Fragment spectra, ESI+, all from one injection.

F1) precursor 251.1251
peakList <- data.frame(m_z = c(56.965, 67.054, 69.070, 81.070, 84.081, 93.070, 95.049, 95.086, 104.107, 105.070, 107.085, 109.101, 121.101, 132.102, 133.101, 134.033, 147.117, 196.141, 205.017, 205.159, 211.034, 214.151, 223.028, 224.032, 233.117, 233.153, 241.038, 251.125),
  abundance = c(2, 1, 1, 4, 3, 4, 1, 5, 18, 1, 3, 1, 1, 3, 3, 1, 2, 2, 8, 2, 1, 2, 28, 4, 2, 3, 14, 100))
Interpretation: Ion C12H20NaO4+, likely [M+Na]+ of C12H20O4; structure open. Observed at 136 s.

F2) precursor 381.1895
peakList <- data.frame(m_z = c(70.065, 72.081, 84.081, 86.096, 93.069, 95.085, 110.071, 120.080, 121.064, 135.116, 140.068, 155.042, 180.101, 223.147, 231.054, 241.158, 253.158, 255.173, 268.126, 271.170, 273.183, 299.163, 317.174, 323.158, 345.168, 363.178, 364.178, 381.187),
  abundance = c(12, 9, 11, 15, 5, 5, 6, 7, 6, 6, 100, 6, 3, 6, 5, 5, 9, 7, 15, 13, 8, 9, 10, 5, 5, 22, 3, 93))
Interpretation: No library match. No confident formula. Neutral losses: H2O to 363.178, CH2O2 + H2O to 317.174. By mass alone: 93.069 C7H9+, 86.096 C5H12N+, 84.081 C5H10N+, 72.081 C4H10N+, 70.065 C4H8N+. Observed at 136 s.

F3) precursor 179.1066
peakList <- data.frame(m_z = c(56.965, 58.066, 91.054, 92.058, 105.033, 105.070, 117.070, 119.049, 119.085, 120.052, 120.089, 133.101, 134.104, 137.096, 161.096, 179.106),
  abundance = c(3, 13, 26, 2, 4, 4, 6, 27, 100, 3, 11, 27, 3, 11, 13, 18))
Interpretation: Ion C11H15O2+, likely [M+H]+ of C11H14O2; structure open. Observed at 136 s.
Peak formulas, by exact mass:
- 91.054 = C7H7+ (loss of C4H8O2)
- 105.033 = C7H5O+ (loss of C4H10O)
- 105.070 = C8H9+ (loss of C3H6O2)
- 117.070 = C9H9+ (loss of C2H6O2)
- 119.049 = C8H7O+ (loss of C3H8O)
- 119.085 = C9H11+ (loss of C2H4O2)
- 133.101 = C10H13+ (loss of CH2O2)
- 137.096 = C9H13O+ (loss of C2H2O)
- 161.096 = C11H13O+ (loss of H2O)
- 179.106 = C11H15O2+ (precursor)

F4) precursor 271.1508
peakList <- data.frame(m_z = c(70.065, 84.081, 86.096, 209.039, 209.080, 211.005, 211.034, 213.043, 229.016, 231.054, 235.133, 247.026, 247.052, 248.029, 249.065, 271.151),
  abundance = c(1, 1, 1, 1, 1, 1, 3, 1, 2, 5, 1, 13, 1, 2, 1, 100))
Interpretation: Ion formula C12H24NaO5+; adduct and structure open. This ion alone may not settle the call. Observed at 137 s.

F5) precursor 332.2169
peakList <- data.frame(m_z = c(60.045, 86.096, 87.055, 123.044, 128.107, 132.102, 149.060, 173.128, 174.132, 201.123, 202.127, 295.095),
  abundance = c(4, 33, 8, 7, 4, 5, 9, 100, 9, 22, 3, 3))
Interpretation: [M+H]+ of C15H29N3O5; a weak lead is Ser-Ile-Leu, CCC(C)C(NC(=O)C(N)CO)C(=O)NC(CC(C)C)C(=O)O or something close to it. Observed at 137 s.
Peak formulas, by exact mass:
- 60.045 = C2H6NO+
- 86.096 = C5H12N+
- 87.055 = C3H7N2O+
- 123.044 = C7H7O2+
- 132.102 = C6H14NO2+
- 149.060 = C9H9O2+ (loss of C6H21N3O3)
- 173.128 = C8H17N2O2+ (loss of C7H13NO3)
- 201.123 = C9H17N2O3+ (loss of C6H13NO2)
Ranked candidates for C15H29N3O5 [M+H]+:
- Ser-Ile-Ile, CCC(C)C(NC(=O)C(NC(=O)C(N)CO)C(C)CC)C(=O)O (16%)
- Ser-Ile-Leu, CCC(C)C(NC(=O)C(N)CO)C(=O)NC(CC(C)C)C(=O)O (10%)
- Ser-Leu-Leu, CC(C)CC(NC(=O)C(CC(C)C)NC(=O)C(N)CO)C(=O)O (4%)
- Ser-Leu-Ile, CCC(C)C(NC(=O)C(CC(C)C)NC(=O)C(N)CO)C(=O)O (4%)
- none of these (66%)

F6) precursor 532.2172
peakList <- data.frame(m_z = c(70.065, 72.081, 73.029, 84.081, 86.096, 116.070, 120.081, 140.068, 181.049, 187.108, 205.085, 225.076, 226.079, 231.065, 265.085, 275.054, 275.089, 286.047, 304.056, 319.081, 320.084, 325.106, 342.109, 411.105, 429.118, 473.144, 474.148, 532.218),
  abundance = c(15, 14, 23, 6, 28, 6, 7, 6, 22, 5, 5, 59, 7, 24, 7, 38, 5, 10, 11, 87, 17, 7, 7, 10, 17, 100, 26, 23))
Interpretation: Best ion formula, uncertain: C27H34NO10+. Observed at 137 s.
Peak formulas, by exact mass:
- 70.065 = C4H8N+
- 72.081 = C4H10N+
- 73.029 = C3H5O2+
- 84.081 = C5H10N+
- 86.096 = C5H12N+
- 116.070 = C5H10NO2+
- 120.081 = C8H10N+
- 181.049 = C9H9O4+
- 205.085 = C12H13O3+
- 225.076 = C11H13O5+
- 231.065 = C13H11O4+
- 265.085 = C17H13O3+
- 275.054 = C14H11O6+
- 275.089 = C15H15O5+
- 319.081 = C16H15O7+
- 325.106 = C19H17O5+
- 429.118 = C22H21O9+ (loss of C5H13NO)
- 473.144 = C24H25O10+ (loss of C3H9N)
- 532.218 = C27H34NO10+ (precursor)

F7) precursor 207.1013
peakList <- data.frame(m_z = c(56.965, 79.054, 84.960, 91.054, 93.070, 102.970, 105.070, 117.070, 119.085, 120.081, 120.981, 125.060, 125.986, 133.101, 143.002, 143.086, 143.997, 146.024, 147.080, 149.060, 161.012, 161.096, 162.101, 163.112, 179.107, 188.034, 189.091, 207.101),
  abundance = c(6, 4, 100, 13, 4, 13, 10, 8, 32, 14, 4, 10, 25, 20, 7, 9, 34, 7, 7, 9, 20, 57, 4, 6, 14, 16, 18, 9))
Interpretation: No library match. No confident formula. Neutral losses: H2O to 189.091, CO to 179.107, CH2O2 to 161.096, C2H2O3 to 133.101. By mass alone: 143.086 C11H11+, 133.101 C10H13+, 119.085 C9H11+, 117.070 C9H9+, 105.070 C8H9+, 91.054 C7H7+. Observed at 138 s.

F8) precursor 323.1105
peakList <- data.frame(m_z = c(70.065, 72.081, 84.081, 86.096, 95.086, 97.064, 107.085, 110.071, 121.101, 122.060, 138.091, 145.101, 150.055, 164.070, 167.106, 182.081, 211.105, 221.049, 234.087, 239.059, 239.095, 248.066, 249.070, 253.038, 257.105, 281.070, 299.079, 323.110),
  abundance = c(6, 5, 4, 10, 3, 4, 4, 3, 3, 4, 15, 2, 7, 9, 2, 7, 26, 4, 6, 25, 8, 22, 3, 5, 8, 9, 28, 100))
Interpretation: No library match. No confident formula. By mass alone: 145.101 C11H13+, 107.085 C8H11+, 95.086 C7H11+, 86.096 C5H12N+, 84.081 C5H10N+, 72.081 C4H10N+, 70.065 C4H8N+. Commonly read as 86.096 (leucine or isoleucine immonium), 84.081 (lysine or pipecolate immonium), 70.065 (proline immonium), though other structures fit. Observed at 138 s.

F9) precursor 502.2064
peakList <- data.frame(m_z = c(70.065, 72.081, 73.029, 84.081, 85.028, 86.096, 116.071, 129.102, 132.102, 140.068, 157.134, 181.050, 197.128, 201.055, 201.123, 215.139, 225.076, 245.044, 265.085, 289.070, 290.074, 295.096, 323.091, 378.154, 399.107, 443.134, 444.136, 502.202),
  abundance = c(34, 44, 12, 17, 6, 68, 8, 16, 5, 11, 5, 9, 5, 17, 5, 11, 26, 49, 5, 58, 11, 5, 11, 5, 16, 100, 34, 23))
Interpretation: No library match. No confident formula. Neutral losses: C3H9N to 443.134. By mass alone: 116.071 C5H10NO2+, 86.096 C5H12N+, 85.028 C4H5O2+, 84.081 C5H10N+, 73.029 C3H5O2+, 72.081 C4H10N+, 70.065 C4H8N+. Commonly read as 86.096 (leucine or isoleucine immonium), 84.081 (lysine or pipecolate immonium), 70.065 (proline immonium), though other structures fit. Observed at 139 s.

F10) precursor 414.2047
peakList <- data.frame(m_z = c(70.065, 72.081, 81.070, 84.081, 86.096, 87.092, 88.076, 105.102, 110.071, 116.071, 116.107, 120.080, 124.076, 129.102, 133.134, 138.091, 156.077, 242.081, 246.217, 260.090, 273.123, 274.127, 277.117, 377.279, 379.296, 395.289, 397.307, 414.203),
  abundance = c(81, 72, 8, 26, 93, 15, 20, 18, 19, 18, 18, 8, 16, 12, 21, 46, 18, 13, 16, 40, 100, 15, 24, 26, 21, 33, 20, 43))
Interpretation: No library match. Ranked ion formulas (unconfirmed): C22H28N3O5+ (score 0.09, explains 79%). By mass alone: 133.134 C6H17N2O+, 120.080 C8H10N+, 116.071 C5H10NO2+, 105.102 C4H13N2O+, 88.076 C4H10NO+, 87.092 C4H11N2+, 86.096 C5H12N+, 84.081 C5H10N+, 81.070 C6H9+, 72.081 C4H10N+, 70.065 C4H8N+. Commonly read as 86.096 (leucine or isoleucine immonium), 84.081 (lysine or pipecolate immonium), 70.065 (proline immonium), though other structures fit. Observed at 139 s.

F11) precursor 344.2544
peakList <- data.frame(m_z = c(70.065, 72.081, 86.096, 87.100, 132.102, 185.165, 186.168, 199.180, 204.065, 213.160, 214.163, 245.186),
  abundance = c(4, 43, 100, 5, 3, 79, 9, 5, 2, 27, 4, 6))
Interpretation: [M+H]+ of C17H33N3O4; a weak lead is Val-Leu-Ile, CCC(C)C(NC(=O)C(CC(C)C)NC(=O)C(N)C(C)C)C(=O)O or something close to it. Observed at 139 s.
Peak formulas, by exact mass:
- 70.065 = C4H8N+
- 72.081 = C4H10N+
- 86.096 = C5H12N+
- 185.165 = C10H21N2O+ (loss of C7H13NO3)
- 199.180 = C11H23N2O+ (loss of C6H11NO3)
- 213.160 = C11H21N2O2+ (loss of C6H13NO2)
- 245.186 = C12H25N2O3+ (loss of C5H9NO)
Ranked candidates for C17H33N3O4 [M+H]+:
- Val-Ile-Ile, CCC(C)C(NC(=O)C(NC(=O)C(N)C(C)C)C(C)CC)C(=O)O (6%)
- Val-Ile-Leu, CCC(C)C(NC(=O)C(N)C(C)C)C(=O)NC(CC(C)C)C(=O)O (4%)
- Val-Leu-Ile, CCC(C)C(NC(=O)C(CC(C)C)NC(=O)C(N)C(C)C)C(=O)O (3%)
- none of these (87%)

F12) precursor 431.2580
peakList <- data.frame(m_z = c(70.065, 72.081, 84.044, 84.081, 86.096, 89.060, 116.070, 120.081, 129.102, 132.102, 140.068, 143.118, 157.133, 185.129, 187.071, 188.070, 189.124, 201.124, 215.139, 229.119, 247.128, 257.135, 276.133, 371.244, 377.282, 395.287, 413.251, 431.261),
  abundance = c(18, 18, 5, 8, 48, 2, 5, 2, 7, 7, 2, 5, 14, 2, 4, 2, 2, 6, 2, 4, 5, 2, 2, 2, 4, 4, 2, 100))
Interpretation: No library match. No confident formula. By mass alone: 116.070 C5H10NO2+, 86.096 C5H12N+, 84.081 C5H10N+, 84.044 C4H6NO+, 72.081 C4H10N+, 70.065 C4H8N+. Commonly read as 86.096 (leucine or isoleucine immonium), 84.081 (lysine or pipecolate immonium), 70.065 (proline immonium), though other structures fit. Observed at 139 s.

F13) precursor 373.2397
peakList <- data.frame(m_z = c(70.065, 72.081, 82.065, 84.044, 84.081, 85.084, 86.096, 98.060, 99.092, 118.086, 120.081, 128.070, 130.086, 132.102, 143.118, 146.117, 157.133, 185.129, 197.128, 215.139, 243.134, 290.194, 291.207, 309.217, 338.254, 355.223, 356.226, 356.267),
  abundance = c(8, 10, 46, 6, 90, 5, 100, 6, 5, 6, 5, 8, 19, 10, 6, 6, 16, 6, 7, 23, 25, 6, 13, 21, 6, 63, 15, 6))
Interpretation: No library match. No confident formula. By mass alone: 118.086 C5H12NO2+, 99.092 C5H11N2+, 86.096 C5H12N+, 84.081 C5H10N+, 84.044 C4H6NO+, 82.065 C5H8N+, 72.081 C4H10N+, 70.065 C4H8N+. Commonly read as 86.096 (leucine or isoleucine immonium), 84.081 (lysine or pipecolate immonium), though other structures fit. Observed at 140 s.

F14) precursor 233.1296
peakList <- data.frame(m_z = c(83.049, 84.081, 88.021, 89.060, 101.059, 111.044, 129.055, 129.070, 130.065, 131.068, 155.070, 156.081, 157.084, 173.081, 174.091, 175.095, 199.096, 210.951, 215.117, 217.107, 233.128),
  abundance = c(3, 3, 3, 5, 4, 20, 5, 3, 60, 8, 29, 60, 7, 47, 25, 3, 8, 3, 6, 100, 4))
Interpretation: Best ion formula, uncertain: C13H17N2O2+. Some main peaks are unassigned, so the spectrum may be mixed. Observed at 140 s.

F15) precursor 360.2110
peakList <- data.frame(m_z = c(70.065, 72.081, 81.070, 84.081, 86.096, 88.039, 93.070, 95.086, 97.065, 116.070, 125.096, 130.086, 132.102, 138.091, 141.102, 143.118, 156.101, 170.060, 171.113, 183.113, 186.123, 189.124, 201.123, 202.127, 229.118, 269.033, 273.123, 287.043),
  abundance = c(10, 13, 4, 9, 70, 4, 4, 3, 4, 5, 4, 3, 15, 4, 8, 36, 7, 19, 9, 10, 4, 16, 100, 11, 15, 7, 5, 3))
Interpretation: [M+H]+ of C16H29N3O6; a weak lead is Asp-Ile-Leu, CCC(C)C(NC(=O)C(N)CC(=O)O)C(=O)NC(CC(C)C)C(=O)O or something close to it. Observed at 142 s.
Peak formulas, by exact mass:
- 70.065 = C4H8N+
- 72.081 = C4H10N+
- 84.081 = C5H10N+
- 86.096 = C5H12N+
- 88.039 = C3H6NO2+
- 116.070 = C5H10NO2+
- 125.096 = C8H13O+
- 132.102 = C6H14NO2+
- 141.102 = C7H13N2O+
- 143.118 = C7H15N2O+
- 156.101 = C8H14NO2+
- 170.060 = C11H8NO+ (loss of C5H22N2O5)
- 171.113 = C8H15N2O2+ (loss of C8H15NO4)
- 183.113 = C9H15N2O2+ (loss of C7H15NO4)
- 189.124 = C8H17N2O3+ (loss of C8H13NO3)
- 201.123 = C9H17N2O3+ (loss of C7H13NO3)
- 229.118 = C10H17N2O4+ (loss of C6H13NO2)

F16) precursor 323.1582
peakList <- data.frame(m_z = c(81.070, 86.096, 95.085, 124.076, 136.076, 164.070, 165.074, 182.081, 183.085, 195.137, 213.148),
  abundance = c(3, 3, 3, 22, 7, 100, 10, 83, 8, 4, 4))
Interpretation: Best ion formula, uncertain: C16H23N2O5+. Observed at 142 s.
Peak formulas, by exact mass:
- 124.076 = C7H10NO+ (loss of C9H13NO4)
- 136.076 = C8H10NO+ (loss of C8H13NO4)
- 164.070 = C9H10NO2+ (loss of C7H13NO3)
- 182.081 = C9H12NO3+ (loss of C7H11NO2)
- 213.148 = C12H21O3+ (loss of C4H2N2O2)

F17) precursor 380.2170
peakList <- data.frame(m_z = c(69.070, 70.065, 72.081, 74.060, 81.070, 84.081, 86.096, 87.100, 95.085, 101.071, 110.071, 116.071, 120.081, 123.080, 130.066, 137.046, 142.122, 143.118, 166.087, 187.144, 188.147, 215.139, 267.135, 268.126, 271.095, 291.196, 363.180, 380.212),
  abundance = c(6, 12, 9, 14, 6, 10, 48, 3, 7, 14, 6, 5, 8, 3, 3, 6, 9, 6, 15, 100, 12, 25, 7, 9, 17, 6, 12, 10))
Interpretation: [M+H]+ of C19H29N3O5; a weak lead is Thr-Ile-Phe, CCC(C)C(NC(=O)C(N)C(C)O)C(=O)NC(Cc1ccccc1)C(=O)O or something close to it. Observed at 143 s.
Peak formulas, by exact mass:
- 69.070 = C5H9+
- 70.065 = C4H8N+
- 72.081 = C4H10N+
- 74.060 = C3H8NO+
- 81.070 = C6H9+
- 84.081 = C5H10N+
- 86.096 = C5H12N+
- 95.085 = C7H11+
- 101.071 = C4H9N2O+
- 110.071 = C5H8N3+
- 116.071 = C5H10NO2+
- 120.081 = C8H10N+
- 137.046 = C4H9O5+
- 142.122 = C8H16NO+
- 143.118 = C7H15N2O+
- 166.087 = C9H12NO2+
- 187.144 = C9H19N2O2+ (loss of C10H11NO3)
- 215.139 = C10H19N2O3+ (loss of C9H11NO2)
- 267.135 = C13H19N2O4+ (loss of C6H11NO)
- 291.196 = C18H27O3+ (loss of CH3N3O2)
Ranked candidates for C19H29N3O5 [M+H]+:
- Ile-Thr-Phe, CCC(C)C(N)C(=O)NC(C(=O)NC(Cc1ccccc1)C(=O)O)C(C)O (30%)
- Leu-Thr-Phe, CC(C)CC(N)C(=O)NC(C(=O)NC(Cc1ccccc1)C(=O)O)C(C)O (8%)
- Thr-Ile-Phe, CCC(C)C(NC(=O)C(N)C(C)O)C(=O)NC(Cc1ccccc1)C(=O)O (3%)
- none of these (59%)

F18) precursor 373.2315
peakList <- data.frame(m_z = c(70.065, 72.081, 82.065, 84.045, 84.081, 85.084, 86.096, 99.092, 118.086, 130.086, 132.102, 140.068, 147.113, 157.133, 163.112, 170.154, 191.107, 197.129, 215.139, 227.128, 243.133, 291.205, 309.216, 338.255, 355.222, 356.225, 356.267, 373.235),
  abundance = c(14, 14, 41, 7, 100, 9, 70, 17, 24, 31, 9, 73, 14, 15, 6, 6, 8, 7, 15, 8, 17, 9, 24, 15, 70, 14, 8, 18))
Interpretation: Best ion formula, uncertain: C18H33N2O6+. Observed at 143 s.
Peak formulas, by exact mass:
- 70.065 = C4H8N+
- 72.081 = C4H10N+
- 82.065 = C5H8N+
- 84.045 = C4H6NO+
- 84.081 = C5H10N+
- 86.096 = C5H12N+
- 99.092 = C5H11N2+
- 118.086 = C5H12NO2+
- 130.086 = C6H12NO2+
- 132.102 = C6H14NO2+
- 147.113 = C6H15N2O2+
- 157.133 = C8H17N2O+
- 163.112 = C11H15O+
- 170.154 = C10H20NO+
- 191.107 = C12H15O2+ (loss of C6H18N2O4)
- 197.129 = C10H17N2O2+ (loss of C8H16O4)
- 215.139 = C10H19N2O3+ (loss of C8H14O3)
- 227.128 = C12H19O4+ (loss of C6H14N2O2)
- 243.133 = C11H19N2O4+ (loss of C7H14O2)
- 291.205 = C17H27N2O2+ (loss of CH6O4)
- 309.216 = C17H29N2O3+ (loss of CH2O2 + H2O)
- 355.222 = C18H31N2O5+ (loss of H2O)
- 373.235 = C18H33N2O6+ (precursor)

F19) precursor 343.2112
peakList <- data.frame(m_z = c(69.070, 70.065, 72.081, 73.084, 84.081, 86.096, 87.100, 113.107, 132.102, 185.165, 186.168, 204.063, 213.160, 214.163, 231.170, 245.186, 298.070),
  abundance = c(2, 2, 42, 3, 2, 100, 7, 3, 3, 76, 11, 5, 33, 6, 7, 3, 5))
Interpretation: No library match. No confident formula. By mass alone: 86.096 C5H12N+, 72.081 C4H10N+. Commonly read as 86.096 (leucine or isoleucine immonium), though other structures fit. Observed at 143 s.

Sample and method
Organism: Mus musculus
Mass spectrometer: Q Exactive
Study design: Male C57BL/6N mice were exposed to five days of sleep disruption followed by recovery sleep, and fecal metabolomes were compared with control mice at baseline and at days 2 and 4 of recovery. The study asks whether sleep disruption changes the fecal metabolome and microbiome.
Strain: C57BL/6N
Material: feces
Method: C18 UHPLC, Q Exactive, positive mode
Title: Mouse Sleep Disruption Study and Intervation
